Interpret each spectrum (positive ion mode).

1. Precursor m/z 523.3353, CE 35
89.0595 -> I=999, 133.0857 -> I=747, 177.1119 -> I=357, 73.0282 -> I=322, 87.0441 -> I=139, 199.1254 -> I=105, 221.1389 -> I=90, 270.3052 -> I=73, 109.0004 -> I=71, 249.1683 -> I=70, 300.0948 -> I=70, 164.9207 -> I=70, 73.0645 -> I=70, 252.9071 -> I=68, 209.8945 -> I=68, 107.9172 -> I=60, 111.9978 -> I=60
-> Ranked ion formulas (unconfirmed): C26H48N2NaO7+ (68% of fragment height). Low-mass fragments fit 89.0595 C4H9O2+, 87.0441 C4H7O2+, 73.0282 C3H5O2+. Commonly read as 89.0595 (polyethylene glycol unit), though other structures fit. The spectrum may be mixed. Elutes at 0.5 min.

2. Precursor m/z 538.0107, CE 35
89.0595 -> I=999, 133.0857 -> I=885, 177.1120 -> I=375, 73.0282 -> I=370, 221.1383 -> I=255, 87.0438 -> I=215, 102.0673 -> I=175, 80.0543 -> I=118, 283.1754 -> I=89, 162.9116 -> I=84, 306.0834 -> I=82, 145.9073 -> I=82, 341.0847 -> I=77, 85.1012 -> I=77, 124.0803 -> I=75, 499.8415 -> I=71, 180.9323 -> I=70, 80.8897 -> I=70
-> Low-mass fragments fit 89.0595 C4H9O2+, 87.0438 C4H7O2+, 85.1012 C6H13+, 73.0282 C3H5O2+. Commonly read as 89.0595 (polyethylene glycol unit), though other structures fit. The spectrum may be mixed. Elutes at 0.5 min.

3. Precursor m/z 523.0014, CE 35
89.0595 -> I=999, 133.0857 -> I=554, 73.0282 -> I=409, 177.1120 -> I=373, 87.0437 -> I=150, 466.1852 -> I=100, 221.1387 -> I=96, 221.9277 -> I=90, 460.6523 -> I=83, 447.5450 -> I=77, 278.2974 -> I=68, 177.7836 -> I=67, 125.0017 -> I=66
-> Low-mass fragments fit 89.0595 C4H9O2+, 87.0437 C4H7O2+, 73.0282 C3H5O2+. Commonly read as 89.0595 (polyethylene glycol unit), though other structures fit. Elutes at 0.5 min.

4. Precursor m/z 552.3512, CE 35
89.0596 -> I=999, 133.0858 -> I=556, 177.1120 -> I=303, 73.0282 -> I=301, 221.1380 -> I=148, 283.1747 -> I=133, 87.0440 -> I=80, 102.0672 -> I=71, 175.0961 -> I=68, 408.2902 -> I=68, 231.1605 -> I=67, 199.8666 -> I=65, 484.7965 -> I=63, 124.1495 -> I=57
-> Ion formula probably C30H50NO8+. A better scan would help confirm this. (p = 0.83) The spectrum may be mixed. Elutes at 0.5 min.
Ranked candidates for C30H46O8 [M+NH4]+: Neriifolin, COC1C(O)C(C)OC(OC2CCC3(C)C(CCC4C3CCC3(C)C(C5=CC(=O)OC5)CCC43O)C2)C1O: 0.11 | something else: 0.89
Peak formulas, by exact mass: 73.0282: C3H5O2+ | 87.0440: C4H7O2+ | 175.0961: C8H15O4+ | 283.1747: C12H27O7+ | 408.2902: C27H38NO2+

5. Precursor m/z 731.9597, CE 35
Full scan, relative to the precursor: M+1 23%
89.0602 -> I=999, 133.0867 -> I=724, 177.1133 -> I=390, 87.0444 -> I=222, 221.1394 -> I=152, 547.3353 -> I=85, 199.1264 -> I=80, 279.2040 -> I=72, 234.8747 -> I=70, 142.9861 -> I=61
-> Low-mass fragments fit 89.0602 C4H9O2+, 87.0444 C4H7O2+. Commonly read as 89.0602 (polyethylene glycol unit), though other structures fit. Elutes at 0.5 min.

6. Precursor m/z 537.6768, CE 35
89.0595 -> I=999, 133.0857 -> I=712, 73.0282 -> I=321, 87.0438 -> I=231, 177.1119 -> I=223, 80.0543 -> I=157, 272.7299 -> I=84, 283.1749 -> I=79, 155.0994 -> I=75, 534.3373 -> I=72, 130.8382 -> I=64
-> Low-mass fragments fit 89.0595 C4H9O2+, 87.0438 C4H7O2+, 73.0282 C3H5O2+. Commonly read as 89.0595 (polyethylene glycol unit), though other structures fit. The spectrum may be mixed. Elutes at 0.6 min.

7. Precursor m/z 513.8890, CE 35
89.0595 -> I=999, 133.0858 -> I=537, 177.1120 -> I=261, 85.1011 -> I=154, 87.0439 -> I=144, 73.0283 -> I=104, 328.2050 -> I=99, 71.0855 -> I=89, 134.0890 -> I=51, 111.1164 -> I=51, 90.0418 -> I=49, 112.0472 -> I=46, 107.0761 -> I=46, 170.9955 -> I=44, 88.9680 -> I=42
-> Low-mass fragments fit 111.1164 C8H15+, 89.0595 C4H9O2+, 87.0439 C4H7O2+, 85.1011 C6H13+, 73.0283 C3H5O2+, 71.0855 C5H11+. Commonly read as 89.0595 (polyethylene glycol unit), though other structures fit. The spectrum may be mixed. Elutes at 0.5 min.

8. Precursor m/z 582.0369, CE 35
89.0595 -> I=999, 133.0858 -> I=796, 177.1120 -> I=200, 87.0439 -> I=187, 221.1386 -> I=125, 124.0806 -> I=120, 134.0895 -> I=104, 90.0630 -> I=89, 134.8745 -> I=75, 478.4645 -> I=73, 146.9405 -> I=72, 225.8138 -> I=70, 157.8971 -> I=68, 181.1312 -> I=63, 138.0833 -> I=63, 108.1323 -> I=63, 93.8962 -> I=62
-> Low-mass fragments fit 89.0595 C4H9O2+, 87.0439 C4H7O2+. Commonly read as 89.0595 (polyethylene glycol unit), though other structures fit. The spectrum may be mixed. Elutes at 0.5 min.

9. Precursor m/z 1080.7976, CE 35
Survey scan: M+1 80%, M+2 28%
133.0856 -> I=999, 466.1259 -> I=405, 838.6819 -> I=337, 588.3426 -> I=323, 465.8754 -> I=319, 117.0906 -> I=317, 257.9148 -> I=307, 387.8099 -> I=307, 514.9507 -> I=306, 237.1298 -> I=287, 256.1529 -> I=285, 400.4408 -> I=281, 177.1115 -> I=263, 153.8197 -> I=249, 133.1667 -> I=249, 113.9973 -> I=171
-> Ion formula probably C54H114NO19+. This spectrum alone may not be enough to confirm it. Much of the strong signal is not assigned to this ion. Elutes at 0.6 min.

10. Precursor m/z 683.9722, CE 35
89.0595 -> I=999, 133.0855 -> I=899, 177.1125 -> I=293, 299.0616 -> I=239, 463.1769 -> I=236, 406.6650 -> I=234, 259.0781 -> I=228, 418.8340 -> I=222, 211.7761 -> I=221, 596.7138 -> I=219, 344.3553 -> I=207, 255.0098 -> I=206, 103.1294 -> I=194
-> Low-mass fragments fit 89.0595 C4H9O2+. Commonly read as 89.0595 (polyethylene glycol unit), though other structures fit. The spectrum may be mixed. Elutes at 0.6 min.

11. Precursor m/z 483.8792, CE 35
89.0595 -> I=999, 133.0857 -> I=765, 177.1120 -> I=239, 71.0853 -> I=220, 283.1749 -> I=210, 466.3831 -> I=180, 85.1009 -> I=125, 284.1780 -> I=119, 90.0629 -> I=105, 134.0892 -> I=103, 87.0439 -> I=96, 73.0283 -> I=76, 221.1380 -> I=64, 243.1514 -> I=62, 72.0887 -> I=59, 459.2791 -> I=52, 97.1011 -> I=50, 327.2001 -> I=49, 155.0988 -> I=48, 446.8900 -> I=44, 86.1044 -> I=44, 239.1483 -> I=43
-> Low-mass fragments fit 97.1011 C7H13+, 89.0595 C4H9O2+, 87.0439 C4H7O2+, 85.1009 C6H13+, 73.0283 C3H5O2+, 71.0853 C5H11+. Commonly read as 89.0595 (polyethylene glycol unit), though other structures fit. The spectrum may be mixed. Elutes at 0.5 min.

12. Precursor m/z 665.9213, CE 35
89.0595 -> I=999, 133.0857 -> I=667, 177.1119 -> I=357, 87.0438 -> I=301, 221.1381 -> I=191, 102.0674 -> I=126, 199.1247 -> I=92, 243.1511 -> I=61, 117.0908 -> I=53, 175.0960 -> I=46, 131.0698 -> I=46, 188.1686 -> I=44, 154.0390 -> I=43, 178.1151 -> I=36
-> Low-mass fragments fit 117.0908 C6H13O2+, 89.0595 C4H9O2+, 87.0438 C4H7O2+. Commonly read as 89.0595 (polyethylene glycol unit), though other structures fit. The spectrum may be mixed. Elutes at 0.6 min.

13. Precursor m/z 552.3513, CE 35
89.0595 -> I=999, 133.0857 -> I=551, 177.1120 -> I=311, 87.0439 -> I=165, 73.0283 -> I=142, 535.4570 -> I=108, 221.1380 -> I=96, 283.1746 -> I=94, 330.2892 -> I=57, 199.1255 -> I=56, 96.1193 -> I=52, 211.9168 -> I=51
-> Ion formula probably C30H50NO8+. A better scan would help confirm this. (p = 0.69). Elutes at 0.6 min.
Peak formulas, by exact mass: 73.0283: C3H5O2+ | 87.0439: C4H7O2+ | 283.1746: C12H27O7+

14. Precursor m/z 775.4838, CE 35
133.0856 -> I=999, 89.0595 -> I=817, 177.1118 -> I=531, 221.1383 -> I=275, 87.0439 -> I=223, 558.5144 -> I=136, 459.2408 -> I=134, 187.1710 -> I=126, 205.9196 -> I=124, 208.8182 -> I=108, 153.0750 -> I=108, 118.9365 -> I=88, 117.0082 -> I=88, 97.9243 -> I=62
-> Low-mass fragments fit 89.0595 C4H9O2+, 87.0439 C4H7O2+. Commonly read as 89.0595 (polyethylene glycol unit), though other structures fit. The spectrum may be mixed. Elutes at 0.5 min.

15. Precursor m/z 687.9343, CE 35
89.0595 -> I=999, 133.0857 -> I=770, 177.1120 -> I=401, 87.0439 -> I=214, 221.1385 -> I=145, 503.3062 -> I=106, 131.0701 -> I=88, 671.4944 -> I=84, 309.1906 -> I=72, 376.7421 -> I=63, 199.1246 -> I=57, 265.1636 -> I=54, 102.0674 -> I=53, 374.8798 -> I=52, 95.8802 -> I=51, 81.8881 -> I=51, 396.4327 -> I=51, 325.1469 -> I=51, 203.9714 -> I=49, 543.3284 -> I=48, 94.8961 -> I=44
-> Low-mass fragments fit 131.0701 C6H11O3+, 89.0595 C4H9O2+, 87.0439 C4H7O2+. Commonly read as 89.0595 (polyethylene glycol unit), though other structures fit. The spectrum may be mixed. Elutes at 0.6 min.

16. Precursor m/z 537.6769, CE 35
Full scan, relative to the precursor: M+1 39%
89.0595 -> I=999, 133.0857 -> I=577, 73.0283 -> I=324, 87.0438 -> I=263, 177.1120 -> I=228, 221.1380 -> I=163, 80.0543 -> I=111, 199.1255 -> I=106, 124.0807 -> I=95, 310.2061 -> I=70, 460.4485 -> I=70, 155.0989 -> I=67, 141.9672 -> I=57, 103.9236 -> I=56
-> Low-mass fragments fit 89.0595 C4H9O2+, 87.0438 C4H7O2+, 73.0283 C3H5O2+. Commonly read as 89.0595 (polyethylene glycol unit), though other structures fit. Elutes at 0.5 min.

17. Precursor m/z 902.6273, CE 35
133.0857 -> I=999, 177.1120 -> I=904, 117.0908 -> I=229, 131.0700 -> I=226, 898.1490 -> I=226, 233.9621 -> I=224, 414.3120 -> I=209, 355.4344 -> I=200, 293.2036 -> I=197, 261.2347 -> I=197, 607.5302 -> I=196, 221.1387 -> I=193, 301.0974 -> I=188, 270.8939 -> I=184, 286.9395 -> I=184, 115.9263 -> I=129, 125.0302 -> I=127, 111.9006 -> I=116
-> Low-mass fragments fit 131.0700 C6H11O3+, 117.0908 C6H13O2+. The spectrum may be mixed. Elutes at 0.6 min.

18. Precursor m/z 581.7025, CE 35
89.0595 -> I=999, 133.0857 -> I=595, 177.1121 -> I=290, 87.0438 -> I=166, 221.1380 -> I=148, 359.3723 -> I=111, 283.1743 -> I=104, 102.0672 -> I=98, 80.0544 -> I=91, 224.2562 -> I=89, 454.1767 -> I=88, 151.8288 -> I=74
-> Low-mass fragments fit 89.0595 C4H9O2+, 87.0438 C4H7O2+. Commonly read as 89.0595 (polyethylene glycol unit), though other structures fit. Elutes at 0.6 min.

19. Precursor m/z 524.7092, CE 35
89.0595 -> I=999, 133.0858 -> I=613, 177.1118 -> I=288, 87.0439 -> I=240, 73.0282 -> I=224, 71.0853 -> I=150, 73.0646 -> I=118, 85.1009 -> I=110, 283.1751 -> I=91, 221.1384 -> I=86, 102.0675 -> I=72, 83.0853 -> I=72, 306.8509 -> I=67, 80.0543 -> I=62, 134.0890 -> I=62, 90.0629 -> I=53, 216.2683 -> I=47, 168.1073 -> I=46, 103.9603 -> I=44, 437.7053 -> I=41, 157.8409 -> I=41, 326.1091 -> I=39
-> Low-mass fragments fit 89.0595 C4H9O2+, 87.0439 C4H7O2+, 85.1009 C6H13+, 83.0853 C6H11+, 73.0646 C4H9O+, 73.0282 C3H5O2+, 71.0853 C5H11+. Commonly read as 89.0595 (polyethylene glycol unit), though other structures fit. The spectrum may be mixed. Elutes at 0.6 min.

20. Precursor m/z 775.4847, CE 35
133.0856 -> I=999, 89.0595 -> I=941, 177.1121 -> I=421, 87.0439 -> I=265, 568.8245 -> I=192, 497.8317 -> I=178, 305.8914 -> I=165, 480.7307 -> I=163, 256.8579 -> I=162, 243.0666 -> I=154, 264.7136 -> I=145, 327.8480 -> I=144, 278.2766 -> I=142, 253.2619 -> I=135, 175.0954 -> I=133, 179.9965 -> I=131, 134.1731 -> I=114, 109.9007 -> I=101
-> Low-mass fragments fit 89.0595 C4H9O2+, 87.0439 C4H7O2+. Commonly read as 89.0595 (polyethylene glycol unit), though other structures fit. The spectrum may be mixed. Elutes at 0.6 min.

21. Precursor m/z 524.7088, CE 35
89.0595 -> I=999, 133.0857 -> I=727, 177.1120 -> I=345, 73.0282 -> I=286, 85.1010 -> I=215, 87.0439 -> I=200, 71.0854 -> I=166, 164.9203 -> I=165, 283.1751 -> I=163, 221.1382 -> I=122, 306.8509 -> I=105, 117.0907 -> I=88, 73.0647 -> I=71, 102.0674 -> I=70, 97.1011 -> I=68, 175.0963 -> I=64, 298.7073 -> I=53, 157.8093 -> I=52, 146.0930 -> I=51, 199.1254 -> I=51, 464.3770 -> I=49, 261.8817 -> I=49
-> Low-mass fragments fit 117.0907 C6H13O2+, 97.1011 C7H13+, 89.0595 C4H9O2+, 87.0439 C4H7O2+, 85.1010 C6H13+, 73.0647 C4H9O+, 73.0282 C3H5O2+, 71.0854 C5H11+. Commonly read as 89.0595 (polyethylene glycol unit), though other structures fit. The spectrum may be mixed. Elutes at 0.6 min.

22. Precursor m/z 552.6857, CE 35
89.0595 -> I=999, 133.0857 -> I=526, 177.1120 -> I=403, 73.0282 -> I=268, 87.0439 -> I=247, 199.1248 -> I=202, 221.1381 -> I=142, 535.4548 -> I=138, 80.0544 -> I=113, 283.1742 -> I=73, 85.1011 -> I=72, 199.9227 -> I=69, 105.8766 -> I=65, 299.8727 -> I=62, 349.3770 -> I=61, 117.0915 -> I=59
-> Low-mass fragments fit 117.0915 C6H13O2+, 89.0595 C4H9O2+, 87.0439 C4H7O2+, 85.1011 C6H13+, 73.0282 C3H5O2+. Commonly read as 89.0595 (polyethylene glycol unit), though other structures fit. The spectrum may be mixed. Elutes at 0.6 min.

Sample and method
Organism: Homo sapiens
Acquired on: Obitrap ID-X Tribrid
This injection: material: tibial bone; method: reversed-phase C18, positive ESI, lipidomics; time: 872 days post-mortem; decomposition stage: Skeletonised; clinical group: deceased body donor
Study: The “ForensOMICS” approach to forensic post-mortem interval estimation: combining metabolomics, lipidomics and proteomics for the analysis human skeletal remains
